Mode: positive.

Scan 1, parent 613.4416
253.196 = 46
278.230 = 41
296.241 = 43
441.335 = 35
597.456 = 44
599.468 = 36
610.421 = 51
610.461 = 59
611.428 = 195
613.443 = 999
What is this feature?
Best ion formula, uncertain: C38H61O6+. This scan alone may not settle the call. Elutes at 645 s.

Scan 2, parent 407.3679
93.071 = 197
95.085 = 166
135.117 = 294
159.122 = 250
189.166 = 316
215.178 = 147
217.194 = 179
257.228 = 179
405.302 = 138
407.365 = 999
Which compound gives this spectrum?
Best ion formula, uncertain: C30H47+. Another ion of the same compound would help confirm this. Elutes at 655 s.

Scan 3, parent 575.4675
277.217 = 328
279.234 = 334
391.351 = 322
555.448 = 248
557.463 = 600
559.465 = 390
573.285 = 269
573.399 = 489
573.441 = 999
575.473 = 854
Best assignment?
Best ion formula, uncertain: C36H63O5+. This scan alone may not settle the call. Elutes at 653 s.

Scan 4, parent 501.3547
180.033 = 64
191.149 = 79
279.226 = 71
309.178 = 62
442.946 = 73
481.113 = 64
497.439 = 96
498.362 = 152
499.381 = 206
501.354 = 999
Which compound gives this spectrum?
Best ion formula, uncertain: C31H49O5+. This scan alone may not settle the call. Elutes at 655 s.

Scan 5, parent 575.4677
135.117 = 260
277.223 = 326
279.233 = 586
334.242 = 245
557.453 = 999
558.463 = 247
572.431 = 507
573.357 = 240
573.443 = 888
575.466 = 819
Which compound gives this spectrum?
Best ion formula, uncertain: C36H63O5+. This scan alone may not settle the call. Elutes at 649 s.

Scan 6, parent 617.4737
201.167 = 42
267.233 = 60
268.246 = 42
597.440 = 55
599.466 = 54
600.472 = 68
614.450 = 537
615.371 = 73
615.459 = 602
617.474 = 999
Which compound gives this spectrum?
Best ion formula, uncertain: C36H66NaO6+. This scan alone may not settle the call. Elutes at 643 s.

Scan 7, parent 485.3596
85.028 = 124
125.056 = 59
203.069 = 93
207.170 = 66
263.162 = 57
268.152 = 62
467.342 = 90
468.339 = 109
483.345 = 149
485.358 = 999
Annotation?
No annotation. Elutes at 652 s.

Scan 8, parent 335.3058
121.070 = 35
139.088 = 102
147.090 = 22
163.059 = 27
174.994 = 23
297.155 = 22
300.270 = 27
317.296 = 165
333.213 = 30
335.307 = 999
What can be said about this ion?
Best ion formula, uncertain: C21H39N2O+. This scan alone may not settle the call. Elutes at 648 s.
Annotated peaks: 139.088 = C7H11N2O+ | 300.270 = C21H34N+ (H2O + NH3 lost) | 317.296 = C21H37N2+ (H2O lost) | 335.307 = precursor

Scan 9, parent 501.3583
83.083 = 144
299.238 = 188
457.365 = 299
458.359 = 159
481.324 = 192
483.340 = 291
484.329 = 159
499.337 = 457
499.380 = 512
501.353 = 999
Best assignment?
Neutral losses: NH3 to 484.329, CO2 to 457.365. Elutes at 643 s.

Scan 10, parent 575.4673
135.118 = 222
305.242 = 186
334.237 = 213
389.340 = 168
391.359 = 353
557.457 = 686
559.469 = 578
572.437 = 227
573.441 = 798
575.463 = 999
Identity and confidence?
Best ion formula, uncertain: C36H63O5+. This scan alone may not settle the call. Elutes at 648 s.

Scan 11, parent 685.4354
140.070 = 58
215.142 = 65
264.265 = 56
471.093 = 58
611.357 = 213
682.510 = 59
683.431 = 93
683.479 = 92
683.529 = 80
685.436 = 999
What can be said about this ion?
Best ion formula, uncertain: C42H63NaO4P+. Another ion of the same compound would help confirm this. Elutes at 652 s.

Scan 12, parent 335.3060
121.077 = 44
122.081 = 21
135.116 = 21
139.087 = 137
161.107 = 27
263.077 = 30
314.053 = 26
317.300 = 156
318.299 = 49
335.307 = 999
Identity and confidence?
Best ion formula, uncertain: C21H39N2O+. This scan alone may not settle the call. Elutes at 645 s.

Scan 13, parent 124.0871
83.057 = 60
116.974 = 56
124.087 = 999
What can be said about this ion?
Ion formula C6H10N3+; adduct and structure open. This scan alone may not settle the call. Elutes at 647 s.

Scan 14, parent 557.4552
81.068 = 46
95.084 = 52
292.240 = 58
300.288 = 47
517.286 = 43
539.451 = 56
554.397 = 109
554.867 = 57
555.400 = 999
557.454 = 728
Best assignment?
Best ion formula, uncertain: C36H61O4+. This scan alone may not settle the call. Elutes at 643 s.

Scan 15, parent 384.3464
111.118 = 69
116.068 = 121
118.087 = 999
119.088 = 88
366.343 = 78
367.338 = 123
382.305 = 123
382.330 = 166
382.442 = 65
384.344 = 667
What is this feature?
Tentatively N-Stearoyl valine, CCCCCCCCCCCCCCCCCC(=O)NC(C(=O)O)C(C)C or a related isomer (C23H45NO3, [M+H]+). Likely class: Carboxylic acids and derivatives. Elutes at 649 s.
Candidates for C23H45NO3 [M+H]+, with the chance of each: N-Stearoyl valine, CCCCCCCCCCCCCCCCCC(=O)NC(C(=O)O)C(C)C 0.14 | 2-(octadecanoylamino)pentanoic acid, CCCCCCCCCCCCCCCCCC(=O)NC(CCC)C(=O)O 0.05 | other 0.81
Annotated peaks: 111.118 = C8H15+ | 118.087 = C5H12NO2+ | 384.344 = precursor

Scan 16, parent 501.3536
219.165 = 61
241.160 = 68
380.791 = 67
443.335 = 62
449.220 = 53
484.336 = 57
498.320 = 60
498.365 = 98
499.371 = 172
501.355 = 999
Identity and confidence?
Best ion formula, uncertain: C31H49O5+. This scan alone may not settle the call. Elutes at 654 s.

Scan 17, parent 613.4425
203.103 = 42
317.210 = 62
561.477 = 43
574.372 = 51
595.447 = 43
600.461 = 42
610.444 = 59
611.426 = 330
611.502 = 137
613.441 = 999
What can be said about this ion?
Best ion formula, uncertain: C38H61O6+. This scan alone may not settle the call. Elutes at 647 s.

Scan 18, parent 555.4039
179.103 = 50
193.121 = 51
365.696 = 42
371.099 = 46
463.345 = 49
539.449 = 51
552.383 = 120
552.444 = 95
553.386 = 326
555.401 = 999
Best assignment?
Best ion formula, uncertain: C35H55O5+. This scan alone may not settle the call. Elutes at 647 s.

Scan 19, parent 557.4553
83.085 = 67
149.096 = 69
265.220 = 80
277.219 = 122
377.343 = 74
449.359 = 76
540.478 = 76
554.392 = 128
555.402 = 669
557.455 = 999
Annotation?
Best ion formula, uncertain: C36H61O4+. This scan alone may not settle the call. Elutes at 648 s.

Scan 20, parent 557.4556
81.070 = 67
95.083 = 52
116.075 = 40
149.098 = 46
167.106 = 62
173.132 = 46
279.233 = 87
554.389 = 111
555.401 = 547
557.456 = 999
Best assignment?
Best ion formula, uncertain: C36H61O4+. This scan alone may not settle the call. Elutes at 649 s.

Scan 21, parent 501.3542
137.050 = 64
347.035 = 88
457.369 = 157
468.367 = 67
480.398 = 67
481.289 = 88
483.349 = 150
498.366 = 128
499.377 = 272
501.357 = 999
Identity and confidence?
Best ion formula, uncertain: C31H49O5+. This scan alone may not settle the call. Elutes at 650 s.

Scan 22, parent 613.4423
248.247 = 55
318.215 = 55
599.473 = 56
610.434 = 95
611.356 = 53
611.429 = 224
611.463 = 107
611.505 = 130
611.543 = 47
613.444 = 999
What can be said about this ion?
Best ion formula, uncertain: C38H61O6+. This scan alone may not settle the call. Elutes at 652 s.

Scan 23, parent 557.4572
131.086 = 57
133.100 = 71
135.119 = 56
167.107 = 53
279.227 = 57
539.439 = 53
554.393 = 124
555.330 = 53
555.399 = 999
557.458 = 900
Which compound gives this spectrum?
Best ion formula, uncertain: C36H61O4+. This scan alone may not settle the call. Elutes at 652 s.

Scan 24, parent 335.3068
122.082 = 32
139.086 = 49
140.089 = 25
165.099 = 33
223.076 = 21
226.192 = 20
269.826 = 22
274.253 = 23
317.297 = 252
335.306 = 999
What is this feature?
Best ion formula, uncertain: C21H39N2O+. This scan alone may not settle the call. Elutes at 647 s.
Annotated peaks: 139.086 = C7H11N2O+ | 274.253 = C19H32N+ (C2H7NO lost) | 317.297 = C21H37N2+ (H2O lost) | 335.306 = precursor

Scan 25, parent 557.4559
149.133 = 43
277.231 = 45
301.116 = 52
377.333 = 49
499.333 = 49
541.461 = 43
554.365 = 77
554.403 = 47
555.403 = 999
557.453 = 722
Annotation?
Best ion formula, uncertain: C36H61O4+. This scan alone may not settle the call. Elutes at 645 s.

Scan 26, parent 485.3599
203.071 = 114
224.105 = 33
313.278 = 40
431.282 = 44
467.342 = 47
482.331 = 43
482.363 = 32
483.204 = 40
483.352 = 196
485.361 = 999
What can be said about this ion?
No confident match or formula. Elutes at 651 s.

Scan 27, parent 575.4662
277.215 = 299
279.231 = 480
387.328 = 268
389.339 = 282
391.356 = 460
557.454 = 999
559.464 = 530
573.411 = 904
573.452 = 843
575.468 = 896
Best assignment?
Best ion formula, uncertain: C36H63O5+. This scan alone may not settle the call. Elutes at 654 s.
Annotated peaks: 277.215 = C18H29O2+ | 279.231 = C18H31O2+ | 387.328 = C26H43O2+ | 389.339 = C26H45O2+ | 391.356 = C26H47O2+ | 557.454 = C36H61O4+ (H2O lost) | 575.468 = precursor

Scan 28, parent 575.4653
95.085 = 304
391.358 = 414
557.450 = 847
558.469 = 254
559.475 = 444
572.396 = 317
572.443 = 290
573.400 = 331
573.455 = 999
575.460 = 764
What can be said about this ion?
Not annotated. Elutes at 644 s.

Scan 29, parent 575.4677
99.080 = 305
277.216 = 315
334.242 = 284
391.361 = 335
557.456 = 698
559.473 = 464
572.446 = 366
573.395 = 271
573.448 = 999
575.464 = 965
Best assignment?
Best ion formula, uncertain: C36H63O5+. Elutes at 649 s.

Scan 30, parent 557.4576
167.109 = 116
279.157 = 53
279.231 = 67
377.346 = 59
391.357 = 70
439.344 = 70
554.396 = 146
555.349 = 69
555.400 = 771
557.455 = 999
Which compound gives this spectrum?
Best ion formula, uncertain: C36H61O4+. This scan alone may not settle the call. Elutes at 650 s.

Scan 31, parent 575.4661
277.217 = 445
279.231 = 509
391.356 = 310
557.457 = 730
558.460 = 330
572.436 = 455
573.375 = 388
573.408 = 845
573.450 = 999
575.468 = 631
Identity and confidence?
Best ion formula, uncertain: C36H63O5+. This scan alone may not settle the call. Elutes at 645 s.

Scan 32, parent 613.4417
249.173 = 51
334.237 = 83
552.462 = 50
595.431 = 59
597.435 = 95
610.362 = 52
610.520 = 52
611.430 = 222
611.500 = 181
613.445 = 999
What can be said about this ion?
Best ion formula, uncertain: C38H61O6+. This scan alone may not settle the call. Elutes at 650 s.

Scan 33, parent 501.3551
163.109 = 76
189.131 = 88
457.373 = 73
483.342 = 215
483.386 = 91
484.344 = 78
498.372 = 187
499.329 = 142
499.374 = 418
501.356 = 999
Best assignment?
Best ion formula, uncertain: C31H49O5+. This scan alone may not settle the call. Elutes at 650 s.

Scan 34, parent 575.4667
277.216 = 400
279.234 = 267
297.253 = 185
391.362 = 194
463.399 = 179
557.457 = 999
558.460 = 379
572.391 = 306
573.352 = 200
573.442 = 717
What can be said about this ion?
Best ion formula, uncertain: C36H63O5+. This scan alone may not settle the call. Elutes at 652 s.

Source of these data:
Source: Mus musculus
Mass spectrometer: maXis
Preparation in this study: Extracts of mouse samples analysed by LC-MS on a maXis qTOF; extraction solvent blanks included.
Genotype: Cd8a knockout
Model: STAM
Study: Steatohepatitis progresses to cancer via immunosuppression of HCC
Keywords: HCC, NAFLD, NASH
MassIVE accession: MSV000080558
